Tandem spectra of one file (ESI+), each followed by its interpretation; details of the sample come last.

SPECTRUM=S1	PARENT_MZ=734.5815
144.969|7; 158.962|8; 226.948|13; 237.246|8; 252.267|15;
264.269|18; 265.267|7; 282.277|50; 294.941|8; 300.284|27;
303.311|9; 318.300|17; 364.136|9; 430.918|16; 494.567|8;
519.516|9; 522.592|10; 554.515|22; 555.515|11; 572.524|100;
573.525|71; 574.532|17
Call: Mass differences fit C6H10O5 to 572.524, C6H12O6 to 554.515. Ion C40H80NO10+, likely [M+H]+ of C40H79NO10; structure open. RT 10.6 min.

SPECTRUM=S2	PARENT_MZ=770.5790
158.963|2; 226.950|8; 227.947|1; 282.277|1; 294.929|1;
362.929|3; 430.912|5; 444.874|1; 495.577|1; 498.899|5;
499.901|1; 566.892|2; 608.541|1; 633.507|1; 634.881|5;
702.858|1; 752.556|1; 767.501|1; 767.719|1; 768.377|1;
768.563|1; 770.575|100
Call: Best ion formula, uncertain: C41H81NNaO10+. Another ion of the same compound would help confirm this. RT 11.1 min.

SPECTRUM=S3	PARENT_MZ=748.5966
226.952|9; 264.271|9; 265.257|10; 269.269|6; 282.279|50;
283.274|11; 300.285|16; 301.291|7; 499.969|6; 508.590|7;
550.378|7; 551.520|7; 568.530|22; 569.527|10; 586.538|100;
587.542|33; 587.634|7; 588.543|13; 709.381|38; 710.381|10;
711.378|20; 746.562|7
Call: Mass differences fit C6H10O5 to 586.538, C6H12O6 to 568.530. Fragment formulas: 586.538 C35H72NO5+, 568.530 C35H70NO4+, 282.279 C18H36NO+. Likely the lipid HexCer 35:0;O4 (C41H81NO10, [M+H]+). RT 11.1 min.

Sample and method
Sample origin: Cyanobacteria
Acquired on: maXis
Preparation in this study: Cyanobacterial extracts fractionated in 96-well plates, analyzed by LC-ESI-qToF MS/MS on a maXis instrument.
Method: LC-ESI-qToF MS/MS, maXis
Study: Cyanobacteria
